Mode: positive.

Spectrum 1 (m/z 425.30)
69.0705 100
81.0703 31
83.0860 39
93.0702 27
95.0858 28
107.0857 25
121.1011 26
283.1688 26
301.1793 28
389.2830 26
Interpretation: Fragments with one fitting formula: 107.0857 C8H11+, 95.0858 C7H11+, 93.0702 C7H9+. Formula: undetermined. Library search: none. tR 3359 s.

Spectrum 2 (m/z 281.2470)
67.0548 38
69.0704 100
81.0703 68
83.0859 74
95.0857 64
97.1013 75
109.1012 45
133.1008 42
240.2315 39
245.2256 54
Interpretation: Fragments with one fitting formula: 97.1013 C7H13+, 83.0859 C6H11+, 81.0703 C6H9+. Formula: undetermined. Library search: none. tR 3360 s.

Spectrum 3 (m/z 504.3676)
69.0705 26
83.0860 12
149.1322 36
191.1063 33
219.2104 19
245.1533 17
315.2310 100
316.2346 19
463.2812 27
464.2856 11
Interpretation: Fragments with one fitting formula: 149.1322 C11H17+. Formula: undetermined. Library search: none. tR 3360 s.

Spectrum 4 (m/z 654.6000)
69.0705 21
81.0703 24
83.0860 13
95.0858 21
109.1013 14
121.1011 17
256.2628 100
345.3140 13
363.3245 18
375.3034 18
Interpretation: Fragments with one fitting formula: 109.1013 C8H13+, 95.0858 C7H11+. Formula: undetermined. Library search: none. tR 3360 s.

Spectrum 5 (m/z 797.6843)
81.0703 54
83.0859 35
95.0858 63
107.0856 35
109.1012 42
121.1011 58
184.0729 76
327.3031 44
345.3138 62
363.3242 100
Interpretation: Fragments with one fitting formula: 109.1012 C8H13+, 107.0856 C8H11+, 95.0858 C7H11+. Formula: undetermined. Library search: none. tR 3361 s.

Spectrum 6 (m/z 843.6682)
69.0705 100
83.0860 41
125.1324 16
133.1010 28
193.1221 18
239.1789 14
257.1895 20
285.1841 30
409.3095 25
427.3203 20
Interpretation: Fragments with one fitting formula: 133.1010 C10H13+, 125.1324 C9H17+. Formula: undetermined. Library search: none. tR 3361 s.

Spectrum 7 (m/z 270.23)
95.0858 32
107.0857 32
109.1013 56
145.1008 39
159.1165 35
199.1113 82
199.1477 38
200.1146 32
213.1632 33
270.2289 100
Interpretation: Formula: undetermined. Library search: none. tR 3361 s.

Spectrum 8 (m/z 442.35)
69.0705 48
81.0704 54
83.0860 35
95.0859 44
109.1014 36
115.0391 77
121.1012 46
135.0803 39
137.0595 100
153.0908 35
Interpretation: Fragments with one fitting formula: 137.0595 C8H9O2+, 115.0391 C5H7O3+, 95.0859 C7H11+. Formula: undetermined. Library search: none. tR 3362 s.

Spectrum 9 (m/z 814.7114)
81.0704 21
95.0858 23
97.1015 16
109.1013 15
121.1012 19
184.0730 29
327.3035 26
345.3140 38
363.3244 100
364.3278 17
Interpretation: Fragments with one fitting formula: 109.1013 C8H13+, 97.1015 C7H13+, 95.0858 C7H11+. Formula: undetermined. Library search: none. tR 3362 s.

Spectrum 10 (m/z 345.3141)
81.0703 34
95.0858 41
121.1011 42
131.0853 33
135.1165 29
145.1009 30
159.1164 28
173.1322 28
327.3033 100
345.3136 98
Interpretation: Fragments with one fitting formula: 145.1009 C11H13+, 131.0853 C10H11+, 95.0858 C7H11+. Formula: undetermined. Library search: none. tR 3363 s.

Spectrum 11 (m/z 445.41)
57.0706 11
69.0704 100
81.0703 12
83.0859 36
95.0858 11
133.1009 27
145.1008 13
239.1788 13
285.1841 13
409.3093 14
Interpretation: Fragments with one fitting formula: 145.1008 C11H13+, 133.1009 C10H13+, 95.0858 C7H11+. Formula: undetermined. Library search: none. tR 3363 s.

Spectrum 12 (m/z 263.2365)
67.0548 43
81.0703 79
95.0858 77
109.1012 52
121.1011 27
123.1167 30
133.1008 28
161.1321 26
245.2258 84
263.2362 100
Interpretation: Fragments with one fitting formula: 123.1167 C9H15+, 109.1012 C8H13+, 95.0858 C7H11+. Formula: undetermined. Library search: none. tR 3363 s.

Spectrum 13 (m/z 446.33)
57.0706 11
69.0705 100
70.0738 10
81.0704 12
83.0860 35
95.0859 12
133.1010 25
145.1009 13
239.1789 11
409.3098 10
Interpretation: Fragments with one fitting formula: 145.1009 C11H13+, 133.1010 C10H13+, 95.0859 C7H11+. Formula: undetermined. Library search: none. tR 3364 s.

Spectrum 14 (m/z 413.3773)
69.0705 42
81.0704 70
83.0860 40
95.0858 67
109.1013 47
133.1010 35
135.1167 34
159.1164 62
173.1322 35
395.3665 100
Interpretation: Fragments with one fitting formula: 159.1164 C12H15+, 109.1013 C8H13+, 95.0858 C7H11+. Formula: undetermined. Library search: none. tR 3364 s.

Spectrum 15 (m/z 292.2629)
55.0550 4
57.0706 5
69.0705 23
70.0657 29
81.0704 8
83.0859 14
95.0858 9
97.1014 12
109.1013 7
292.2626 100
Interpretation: Fragments with one fitting formula: 109.1013 C8H13+, 97.1014 C7H13+, 95.0858 C7H11+. Formula: undetermined. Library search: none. tR 3364 s.

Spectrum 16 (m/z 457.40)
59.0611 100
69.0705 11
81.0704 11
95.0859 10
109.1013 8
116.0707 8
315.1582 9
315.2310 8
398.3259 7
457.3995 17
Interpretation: Fragments with one fitting formula: 116.0707 C5H10NO2+, 109.1013 C8H13+, 95.0859 C7H11+. Formula: undetermined. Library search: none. tR 3365 s.

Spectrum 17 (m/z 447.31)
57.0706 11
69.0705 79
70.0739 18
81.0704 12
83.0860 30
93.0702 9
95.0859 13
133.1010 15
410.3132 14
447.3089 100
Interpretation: Fragments with one fitting formula: 133.1010 C10H13+, 95.0859 C7H11+, 93.0702 C7H9+. Formula: undetermined. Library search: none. tR 3366 s.

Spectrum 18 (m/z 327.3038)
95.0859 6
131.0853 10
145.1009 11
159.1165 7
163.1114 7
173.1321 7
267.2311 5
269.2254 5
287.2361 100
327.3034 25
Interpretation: Fragments with one fitting formula: 159.1165 C12H15+, 145.1009 C11H13+, 131.0853 C10H11+. Formula: undetermined. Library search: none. tR 3366 s.

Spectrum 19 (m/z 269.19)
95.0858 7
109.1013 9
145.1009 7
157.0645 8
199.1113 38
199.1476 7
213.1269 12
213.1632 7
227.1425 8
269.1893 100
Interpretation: Fragments with one fitting formula: 145.1009 C11H13+, 109.1013 C8H13+, 95.0858 C7H11+. Formula: undetermined. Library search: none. tR 3366 s.

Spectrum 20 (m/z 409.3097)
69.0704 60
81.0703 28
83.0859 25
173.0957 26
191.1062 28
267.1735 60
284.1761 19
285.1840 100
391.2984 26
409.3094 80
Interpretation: Formula: undetermined. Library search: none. tR 3366 s.

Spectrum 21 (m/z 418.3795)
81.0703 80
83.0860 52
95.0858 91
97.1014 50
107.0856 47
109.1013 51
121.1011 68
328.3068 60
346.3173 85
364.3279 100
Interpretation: Fragments with one fitting formula: 109.1013 C8H13+, 97.1014 C7H13+, 95.0858 C7H11+. Formula: undetermined. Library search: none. tR 3367 s.

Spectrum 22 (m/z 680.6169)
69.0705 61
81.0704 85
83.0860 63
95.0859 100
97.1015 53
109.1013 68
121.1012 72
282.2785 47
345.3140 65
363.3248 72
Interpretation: Fragments with one fitting formula: 109.1013 C8H13+, 97.1015 C7H13+, 95.0859 C7H11+. Formula: undetermined. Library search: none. tR 3367 s.

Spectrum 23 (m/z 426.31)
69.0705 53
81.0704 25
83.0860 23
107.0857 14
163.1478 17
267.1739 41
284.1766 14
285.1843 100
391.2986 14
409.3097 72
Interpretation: Fragments with one fitting formula: 163.1478 C12H19+, 107.0857 C8H11+. Formula: undetermined. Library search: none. tR 3368 s.

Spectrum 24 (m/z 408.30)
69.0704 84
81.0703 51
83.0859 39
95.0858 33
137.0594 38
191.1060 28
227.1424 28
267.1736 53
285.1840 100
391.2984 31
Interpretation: Fragments with one fitting formula: 95.0858 C7H11+. Formula: undetermined. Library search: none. tR 3368 s.

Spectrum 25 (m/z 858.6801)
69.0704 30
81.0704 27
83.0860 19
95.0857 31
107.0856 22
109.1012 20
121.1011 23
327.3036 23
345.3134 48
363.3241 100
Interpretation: Fragments with one fitting formula: 109.1012 C8H13+, 107.0856 C8H11+, 95.0857 C7H11+. Formula: undetermined. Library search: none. tR 3369 s.

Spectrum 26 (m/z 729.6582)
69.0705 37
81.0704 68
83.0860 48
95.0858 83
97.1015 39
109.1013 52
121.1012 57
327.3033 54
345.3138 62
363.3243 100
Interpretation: Fragments with one fitting formula: 109.1013 C8H13+, 97.1015 C7H13+, 95.0858 C7H11+. Formula: undetermined. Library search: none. tR 3370 s.

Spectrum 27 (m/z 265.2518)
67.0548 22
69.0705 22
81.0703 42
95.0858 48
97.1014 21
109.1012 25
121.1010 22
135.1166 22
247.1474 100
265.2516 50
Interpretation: Fragments with one fitting formula: 135.1166 C10H15+, 109.1012 C8H13+, 95.0858 C7H11+. Formula: undetermined. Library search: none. tR 3371 s.

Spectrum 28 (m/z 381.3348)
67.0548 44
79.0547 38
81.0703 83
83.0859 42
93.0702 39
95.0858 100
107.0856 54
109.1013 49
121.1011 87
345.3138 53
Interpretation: Fragments with one fitting formula: 109.1013 C8H13+, 107.0856 C8H11+, 95.0858 C7H11+. Formula: undetermined. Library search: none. tR 3372 s.

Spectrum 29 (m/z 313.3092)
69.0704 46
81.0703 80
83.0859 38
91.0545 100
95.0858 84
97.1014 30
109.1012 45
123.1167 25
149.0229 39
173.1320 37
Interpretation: Fragments with one fitting formula: 109.1012 C8H13+, 95.0858 C7H11+, 91.0545 C7H7+. Possible markers: 91.0545 (benzyl or tropylium). Formula: undetermined. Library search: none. tR 3372 s.

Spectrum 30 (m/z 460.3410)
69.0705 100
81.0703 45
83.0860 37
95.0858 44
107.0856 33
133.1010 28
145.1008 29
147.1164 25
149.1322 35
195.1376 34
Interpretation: Fragments with one fitting formula: 149.1322 C11H17+, 107.0856 C8H11+, 95.0858 C7H11+. Formula: undetermined. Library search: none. tR 3373 s.

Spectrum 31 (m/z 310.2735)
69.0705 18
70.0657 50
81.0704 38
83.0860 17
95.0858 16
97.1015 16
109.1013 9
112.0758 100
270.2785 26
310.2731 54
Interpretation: Fragments with one fitting formula: 112.0758 C6H10NO+, 97.1015 C7H13+, 95.0858 C7H11+. Formula: undetermined. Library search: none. tR 3373 s.

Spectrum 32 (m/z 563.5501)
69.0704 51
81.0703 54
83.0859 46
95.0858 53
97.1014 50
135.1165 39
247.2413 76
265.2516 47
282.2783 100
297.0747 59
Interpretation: The ion at 282.2783 would be the monomer if this is a proton-bound dimer. Fragments with one fitting formula: 135.1165 C10H15+, 97.1014 C7H13+, 95.0858 C7H11+. Formula: undetermined. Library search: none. tR 3374 s.

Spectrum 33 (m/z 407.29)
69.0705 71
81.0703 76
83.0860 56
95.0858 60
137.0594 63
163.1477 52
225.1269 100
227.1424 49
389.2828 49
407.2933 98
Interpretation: Fragments with one fitting formula: 163.1477 C12H19+, 137.0594 C8H9O2+, 95.0858 C7H11+. Formula: undetermined. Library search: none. tR 3374 s.

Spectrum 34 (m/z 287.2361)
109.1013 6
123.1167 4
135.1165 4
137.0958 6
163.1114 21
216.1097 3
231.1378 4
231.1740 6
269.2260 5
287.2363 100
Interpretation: Fragments with one fitting formula: 163.1114 C11H15O+, 137.0958 C9H13O+, 109.1013 C8H13+. Formula: undetermined. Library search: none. tR 3374 s.

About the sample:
Organism or sample type: Aspergillus wentii
Instrument: Q Exactive
Dataset: FAC-MS A terreus
